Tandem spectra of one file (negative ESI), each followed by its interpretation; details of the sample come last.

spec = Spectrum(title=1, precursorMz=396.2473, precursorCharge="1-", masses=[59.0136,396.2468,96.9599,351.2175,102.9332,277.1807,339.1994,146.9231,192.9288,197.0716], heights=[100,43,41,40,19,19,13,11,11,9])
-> Tentatively CC(C)(C)c1cc(CCC(=O)OCC(CO)(CO)CO)cc(C(C)(C)C)c1O (C22H36O6, [M-H]-). What was isolated is the M+1 isotope of that ion. Elutes at 9.8 min. Collision energy 35.

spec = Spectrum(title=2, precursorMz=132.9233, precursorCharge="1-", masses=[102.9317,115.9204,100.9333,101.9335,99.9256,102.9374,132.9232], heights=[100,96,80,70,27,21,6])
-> Likely inorganic or metal-containing ion. Elutes at 9.8 min. Collision energy 35.

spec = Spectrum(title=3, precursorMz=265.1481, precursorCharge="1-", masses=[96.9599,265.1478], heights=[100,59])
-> Likely Dodecyl sulfate, CCCCCCCCCCCCOS(=O)(=O)O or a close isomer (C12H26O4S, [M-H]-). Class: Organic sulfuric acids and derivatives. Elutes at 9.8 min. Collision energy 35.
Peaks: 265.1478 C12H25O4S- (precursor); 96.9599 HO4S- (loss of C12H24)
Ranked candidates for C12H26O4S [M-H]-: 0.73 Dodecyl sulfate, CCCCCCCCCCCCOS(=O)(=O)O; 0.27 something else

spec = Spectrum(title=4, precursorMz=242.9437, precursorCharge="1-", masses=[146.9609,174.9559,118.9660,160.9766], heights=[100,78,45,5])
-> Likely inorganic or metal-containing ion. This scan alone may not settle the call. Elutes at 9.8 min. Collision energy 35.

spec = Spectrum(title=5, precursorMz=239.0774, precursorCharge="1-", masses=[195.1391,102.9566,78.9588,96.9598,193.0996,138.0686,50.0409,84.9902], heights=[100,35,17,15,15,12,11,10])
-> Tentative composition C8H15O8-. This scan alone may not settle the call. Some main peaks are unassigned, so the spectrum may be mixed. Elutes at 9.8 min. Collision energy 35.

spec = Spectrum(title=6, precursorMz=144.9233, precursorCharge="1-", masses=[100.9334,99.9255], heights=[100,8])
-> Likely inorganic or metal-containing ion. Elutes at 9.8 min. Collision energy 35.

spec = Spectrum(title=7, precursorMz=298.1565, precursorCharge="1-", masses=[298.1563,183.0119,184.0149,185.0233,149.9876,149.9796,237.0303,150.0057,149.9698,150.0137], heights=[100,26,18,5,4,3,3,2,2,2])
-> Composition C16H25O3S-; not identified further. What was isolated is the M+1 isotope of that ion. Elutes at 9.9 min. Collision energy 35.

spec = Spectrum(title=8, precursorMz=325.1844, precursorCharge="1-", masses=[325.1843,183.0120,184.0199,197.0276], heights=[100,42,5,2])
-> Tentatively 4-dodecan-6-ylbenzenesulfonic acid, CCCCCCC(CCCCC)c1ccc(S(=O)(=O)O)cc1 or a related isomer (C18H30O3S, [M-H]-). Class: Benzene and substituted derivatives. Elutes at 9.9 min. Collision energy 35.
Peaks: 325.1843 C18H29O3S- (precursor); 197.0276 C9H9O3S- (loss of C9H20); 184.0199 C8H8O3S-•; 183.0120 C8H7O3S- (loss of C10H22)
Ranked candidates for C18H30O3S [M-H]-: 0.30 4-dodecan-3-ylbenzenesulfonic acid, CCCCCCCCCC(CC)c1ccc(S(=O)(=O)O)cc1; 0.09 4-dodecan-2-ylbenzenesulfonic acid, CCCCCCCCCCC(C)c1ccc(S(=O)(=O)O)cc1; 0.03 4-dodecan-6-ylbenzenesulfonic acid, CCCCCCC(CCCCC)c1ccc(S(=O)(=O)O)cc1; 0.03 4-(4,6,8-trimethylnonan-3-yl)benzenesulfonic acid, CCC(c1ccc(S(=O)(=O)O)cc1)C(C)CC(C)CC(C)C; 0.55 something else

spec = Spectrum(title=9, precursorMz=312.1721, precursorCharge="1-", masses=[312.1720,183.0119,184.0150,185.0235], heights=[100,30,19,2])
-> Ion C17H27O3S-, likely [M-H]- of C17H28O3S; structure open. Class: Benzene and substituted derivatives. What was isolated is the M+1 isotope of that ion. Elutes at 9.9 min. Collision energy 35.

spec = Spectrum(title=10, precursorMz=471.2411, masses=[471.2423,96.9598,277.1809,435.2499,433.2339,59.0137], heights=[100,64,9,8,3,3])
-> Ion C24H39O7S-, likely [M-H]- of C24H40O7S; structure open. Class: Steroids and steroid derivatives. This scan alone may not settle the call. The spectrum may be mixed. Elutes at 9.9 min. Collision energy 35.
Peaks: 471.2423 C24H39O7S- (precursor); 277.1809 C17H25O3- (loss of C7H14O4S); 96.9598 HO4S-; 59.0137 C2H3O2-
Ranked candidates for C24H40O7S [M-H]-: 0.13 3-Ketopetromyzonol sulfate, CC(CCCOS(=O)(=O)O)C1CCC2C3C(O)CC4CC(=O)CCC4(C)C3CC(O)C12C; 0.04 deoxycholic acid 12-sulfate, CC(CCC(=O)O)C1CCC2C3CCC4CC(O)CCC4(C)C3CC(OS(=O)(=O)O)C12C; 0.04 Chenodeoxycholic acid sulfate, CC(CCC(=O)O)C1CCC2C3C(OS(=O)(=O)O)CC4CC(O)CCC4(C)C3CCC12C; 0.04 Ursodeoxycholic acid 3-sulfate, CC(CCC(=O)O)C1CCC2C3C(O)CC4CC(OS(=O)(=O)O)CCC4(C)C3CCC12C; 0.03 deoxycholic acid sulfate, CC(CCC(=O)OS(=O)(=O)O)C1CCC2C3C(O)CC4CCCCC4(C)C3CC(O)C12C; 0.72 something else

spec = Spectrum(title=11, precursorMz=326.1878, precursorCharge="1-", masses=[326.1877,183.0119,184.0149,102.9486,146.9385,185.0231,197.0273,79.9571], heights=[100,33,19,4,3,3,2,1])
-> Ion C18H29O3S-, likely [M-H]- of C18H30O3S; structure open. Class: Benzene and substituted derivatives. What was isolated is the M+1 isotope of that ion. Elutes at 9.9 min. Collision energy 35.

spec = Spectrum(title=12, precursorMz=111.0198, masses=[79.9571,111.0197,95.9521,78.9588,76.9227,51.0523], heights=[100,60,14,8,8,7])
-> Likely inorganic or metal-containing ion. Elutes at 9.9 min. Collision energy 35.

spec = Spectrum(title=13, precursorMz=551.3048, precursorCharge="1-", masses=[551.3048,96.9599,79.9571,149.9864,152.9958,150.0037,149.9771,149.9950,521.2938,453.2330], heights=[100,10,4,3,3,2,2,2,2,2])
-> Ion C30H47O7S-, likely [M-H]- of C30H48O7S; structure open. This scan alone may not settle the call. Elutes at 9.9 min. Collision energy 35.
Peaks: 551.3048 C30H47O7S- (precursor); 521.2938 C29H45O6S- (loss of CH2O); 96.9599 HO4S-

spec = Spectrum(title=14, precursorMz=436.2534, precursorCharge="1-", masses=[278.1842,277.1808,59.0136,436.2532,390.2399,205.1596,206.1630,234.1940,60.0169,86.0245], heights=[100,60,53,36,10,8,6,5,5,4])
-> Ion C23H35N2O6-, likely [M-H]- of C23H36N2O6; structure open. Class: Carboxylic acids and derivatives. What was isolated is the M+1 isotope of that ion. Elutes at 9.9 min. Collision energy 35.

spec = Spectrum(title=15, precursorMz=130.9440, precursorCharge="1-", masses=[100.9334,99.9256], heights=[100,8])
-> Likely inorganic or metal-containing ion. Elutes at 9.9 min. Collision energy 35.

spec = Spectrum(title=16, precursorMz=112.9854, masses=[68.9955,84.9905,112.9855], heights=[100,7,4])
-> [M-H]- of C2HF3O2, probably Trifluoroacetic acid, O=C(O)C(F)(F)F. Class: Carboxylic acids and derivatives. Elutes at 9.9 min. Collision energy 35.
Peaks: 112.9855 C2F3O2- (precursor); 84.9905 CF3O- (loss of CO); 68.9955 CF3- (loss of CO2)
Ranked candidates for C2HF3O2 [M-H]-: 0.81 Trifluoroacetic acid, O=C(O)C(F)(F)F; 0.19 something else

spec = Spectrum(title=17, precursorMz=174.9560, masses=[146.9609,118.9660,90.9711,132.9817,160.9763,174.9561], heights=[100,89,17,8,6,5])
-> Reads as calcium adduct ion (CaC3H3O6-). Elutes at 9.9 min. Collision energy 35.

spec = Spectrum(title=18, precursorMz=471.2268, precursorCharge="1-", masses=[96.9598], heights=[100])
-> Composition C23H36ClN2O6-; not identified further. This scan alone may not settle the call. The spectrum may be mixed. Elutes at 9.9 min. Collision energy 35.

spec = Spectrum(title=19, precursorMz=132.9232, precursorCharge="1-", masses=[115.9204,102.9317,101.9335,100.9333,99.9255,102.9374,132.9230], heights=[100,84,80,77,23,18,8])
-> Likely inorganic or metal-containing ion. Elutes at 9.9 min. Collision energy 35.

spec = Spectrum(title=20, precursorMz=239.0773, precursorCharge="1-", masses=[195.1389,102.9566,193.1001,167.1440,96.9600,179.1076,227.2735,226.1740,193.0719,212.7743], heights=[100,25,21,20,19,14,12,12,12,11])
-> Composition C8H15O8-; not identified further. Some main peaks are unassigned, so the spectrum may be mixed. Elutes at 9.9 min. Collision energy 35.

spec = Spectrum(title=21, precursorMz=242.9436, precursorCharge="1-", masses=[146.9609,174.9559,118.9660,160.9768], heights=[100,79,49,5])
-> Likely inorganic or metal-containing ion. This scan alone may not settle the call. Elutes at 9.9 min. Collision energy 35.

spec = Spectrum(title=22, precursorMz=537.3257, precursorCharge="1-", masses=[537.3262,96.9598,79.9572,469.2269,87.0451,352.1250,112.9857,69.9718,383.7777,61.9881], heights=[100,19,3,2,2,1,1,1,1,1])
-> Tentative composition C30H49O6S-. The call may need more than this one scan. Elutes at 9.9 min. Collision energy 35.
Peaks: 537.3262 C30H49O6S- (precursor); 96.9598 HO4S-; 87.0451 C4H7O2-

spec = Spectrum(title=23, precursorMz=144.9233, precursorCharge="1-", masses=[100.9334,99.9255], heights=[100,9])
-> Likely inorganic or metal-containing ion. Elutes at 9.9 min. Collision energy 35.

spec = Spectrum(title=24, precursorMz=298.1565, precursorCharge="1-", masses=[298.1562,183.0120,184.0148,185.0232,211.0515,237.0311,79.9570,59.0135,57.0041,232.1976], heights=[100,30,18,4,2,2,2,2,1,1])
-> Ion C16H25O3S-, likely [M-H]- of C16H26O3S; structure open. Class: Benzene and substituted derivatives. What was isolated is the M+1 isotope of that ion. Elutes at 9.9 min. Collision energy 35.

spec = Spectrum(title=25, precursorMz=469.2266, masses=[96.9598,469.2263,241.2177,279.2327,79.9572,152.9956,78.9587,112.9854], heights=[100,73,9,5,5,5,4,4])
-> Ion C24H37O7S-, likely [M-H]- of C24H38O7S; structure open. Class: Steroids and steroid derivatives. Elutes at 9.9 min. Collision energy 35.
Peaks: 469.2263 C24H37O7S- (precursor); 279.2327 C18H31O2- (loss of C6H6O5S); 241.2177 C15H29O2-; 96.9598 HO4S-

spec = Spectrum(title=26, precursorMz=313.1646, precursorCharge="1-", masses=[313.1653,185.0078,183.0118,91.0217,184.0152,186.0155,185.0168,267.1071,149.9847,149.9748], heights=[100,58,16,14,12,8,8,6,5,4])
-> Tentative composition C17H27O3S-. What was isolated is the M+2 isotope of that ion. Elutes at 9.9 min. Collision energy 35.

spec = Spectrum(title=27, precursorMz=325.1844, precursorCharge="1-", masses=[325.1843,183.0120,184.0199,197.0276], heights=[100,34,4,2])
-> Tentatively 4-dodecan-6-ylbenzenesulfonic acid, CCCCCCC(CCCCC)c1ccc(S(=O)(=O)O)cc1 or a related isomer (C18H30O3S, [M-H]-). Class: Benzene and substituted derivatives. Elutes at 9.9 min. Collision energy 35.
Peaks: 325.1843 C18H29O3S- (precursor); 197.0276 C9H9O3S- (loss of C9H20); 184.0199 C8H8O3S-•; 183.0120 C8H7O3S- (loss of C10H22)
Ranked candidates for C18H30O3S [M-H]-: 0.30 4-dodecan-3-ylbenzenesulfonic acid, CCCCCCCCCC(CC)c1ccc(S(=O)(=O)O)cc1; 0.09 4-dodecan-2-ylbenzenesulfonic acid, CCCCCCCCCCC(C)c1ccc(S(=O)(=O)O)cc1; 0.03 4-dodecan-6-ylbenzenesulfonic acid, CCCCCCC(CCCCC)c1ccc(S(=O)(=O)O)cc1; 0.03 4-(4,6,8-trimethylnonan-3-yl)benzenesulfonic acid, CCC(c1ccc(S(=O)(=O)O)cc1)C(C)CC(C)CC(C)C; 0.55 something else

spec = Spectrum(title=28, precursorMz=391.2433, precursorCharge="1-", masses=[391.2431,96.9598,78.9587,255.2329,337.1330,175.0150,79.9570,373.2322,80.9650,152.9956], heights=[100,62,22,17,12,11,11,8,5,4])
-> Tentative composition C21H32N3O4-. What was isolated is the M+1 isotope of that ion. The spectrum may be mixed. Elutes at 10.0 min. Collision energy 35.

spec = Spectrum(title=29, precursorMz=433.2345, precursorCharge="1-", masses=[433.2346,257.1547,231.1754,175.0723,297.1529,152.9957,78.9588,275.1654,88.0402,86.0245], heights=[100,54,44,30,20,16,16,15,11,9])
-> Ion C23H33N2O6-, likely [M-H]- of C23H34N2O6; structure open. Elutes at 10.0 min. Collision energy 35.
Peaks: 433.2346 C23H33N2O6- (precursor); 297.1529 C22H19N-•; 275.1654 C17H23O3- (loss of C6H10N2O3); 257.1547 C17H21O2- (loss of C6H12N2O4); 231.1754 C16H23O-; 175.0723 C6H11N2O4-; 88.0402 C3H6NO2-; 86.0245 C3H4NO2-
Ranked candidates for C23H34N2O6 [M-H]-: 0.19 CC(C)(C)c1cc(C=CC(=O)OCCNC(=O)C(=O)NCCO)cc(C(C)(C)C)c1O (in silico); 0.81 something else

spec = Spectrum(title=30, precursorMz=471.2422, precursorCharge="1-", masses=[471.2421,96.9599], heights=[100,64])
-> Tentatively Chenodeoxycholic acid sulfate, CC(CCC(=O)O)C1CCC2C3C(OS(=O)(=O)O)CC4CC(O)CCC4(C)C3CCC12C or a related isomer (C24H40O7S, [M-H]-). Class: Steroids and steroid derivatives. Elutes at 10.0 min. Collision energy 35.
Peaks: 471.2421 C24H39O7S- (precursor); 96.9599 HO4S-
Ranked candidates for C24H40O7S [M-H]-: 0.14 3-Ketopetromyzonol sulfate, CC(CCCOS(=O)(=O)O)C1CCC2C3C(O)CC4CC(=O)CCC4(C)C3CC(O)C12C; 0.04 deoxycholic acid 12-sulfate, CC(CCC(=O)O)C1CCC2C3CCC4CC(O)CCC4(C)C3CC(OS(=O)(=O)O)C12C; 0.04 Chenodeoxycholic acid sulfate, CC(CCC(=O)O)C1CCC2C3C(OS(=O)(=O)O)CC4CC(O)CCC4(C)C3CCC12C; 0.04 Ursodeoxycholic acid 3-sulfate, CC(CCC(=O)O)C1CCC2C3C(O)CC4CC(OS(=O)(=O)O)CCC4(C)C3CCC12C; 0.04 deoxycholic acid sulfate, CC(CCC(=O)OS(=O)(=O)O)C1CCC2C3C(O)CC4CCCCC4(C)C3CC(O)C12C; 0.70 something else

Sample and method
Organism or sample type: Homo sapiens
MS platform: Thermo Fusion Tribrid Orbitrap
Treatment: before FMT-AID
Clinical group: ulcerative colitis
Material: colon biopsy
This injection: sample source: Biopsy; factor: Pre-FMT; chromatography: Reversed phase; ACQUITY UPLC CSH C18 (100 x 1 mm, 1.7 um)
Title: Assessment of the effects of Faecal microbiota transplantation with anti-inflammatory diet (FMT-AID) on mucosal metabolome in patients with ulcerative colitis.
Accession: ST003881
